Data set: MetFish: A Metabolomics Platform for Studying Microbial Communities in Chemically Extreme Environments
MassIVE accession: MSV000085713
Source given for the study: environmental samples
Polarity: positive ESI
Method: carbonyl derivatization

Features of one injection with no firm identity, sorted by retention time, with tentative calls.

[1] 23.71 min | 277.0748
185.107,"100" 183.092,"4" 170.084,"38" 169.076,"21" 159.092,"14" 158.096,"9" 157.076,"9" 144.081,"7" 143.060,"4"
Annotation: Likely calcium adduct ion: CaC14H13N4+.

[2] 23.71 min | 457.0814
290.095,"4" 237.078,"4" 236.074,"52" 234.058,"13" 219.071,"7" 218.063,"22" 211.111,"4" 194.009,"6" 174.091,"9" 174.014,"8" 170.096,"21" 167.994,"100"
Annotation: Fragment formulas: 218.063 C12H12NOS+, 167.994 C7H6NS2+. Likely formula C21H20N4O2S3 ([M+H]+, ion C21H21N4O2S3+).
Possible structures for C21H20N4O2S3 [M+H]+ (probability): CN(C)c1cccc2c(S(=O)(=O)NN=CCSc3nc4ccccc4s3)cccc12 (in silico) 9%; CC(=NNS(=O)(=O)c1cccc2c(N(C)C)cccc12)Sc1nc2ccccc2s1 (in silico) 4%; other 87%

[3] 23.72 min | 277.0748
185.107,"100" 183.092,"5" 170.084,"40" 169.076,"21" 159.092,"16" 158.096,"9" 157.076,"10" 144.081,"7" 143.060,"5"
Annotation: Likely calcium adduct ion: CaC14H13N4+.

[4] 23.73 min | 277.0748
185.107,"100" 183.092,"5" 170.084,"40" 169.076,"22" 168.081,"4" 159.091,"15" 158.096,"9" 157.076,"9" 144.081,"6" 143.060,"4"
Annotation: Likely calcium adduct ion: CaC14H13N4+.

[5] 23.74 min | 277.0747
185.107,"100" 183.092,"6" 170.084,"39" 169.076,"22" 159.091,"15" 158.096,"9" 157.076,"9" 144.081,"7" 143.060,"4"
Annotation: Likely calcium adduct ion: CaC14H13N4+.

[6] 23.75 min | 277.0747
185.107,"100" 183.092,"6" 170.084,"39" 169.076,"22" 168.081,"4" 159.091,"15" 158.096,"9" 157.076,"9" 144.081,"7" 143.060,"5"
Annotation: Likely calcium adduct ion: CaC14H13N4+.

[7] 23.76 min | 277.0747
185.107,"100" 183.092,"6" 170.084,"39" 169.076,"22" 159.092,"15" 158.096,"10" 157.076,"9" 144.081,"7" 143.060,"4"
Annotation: Likely calcium adduct ion: CaC14H13N4+.

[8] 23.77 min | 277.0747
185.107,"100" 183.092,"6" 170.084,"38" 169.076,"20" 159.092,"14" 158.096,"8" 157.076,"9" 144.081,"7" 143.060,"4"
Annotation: Likely calcium adduct ion: CaC14H13N4+.
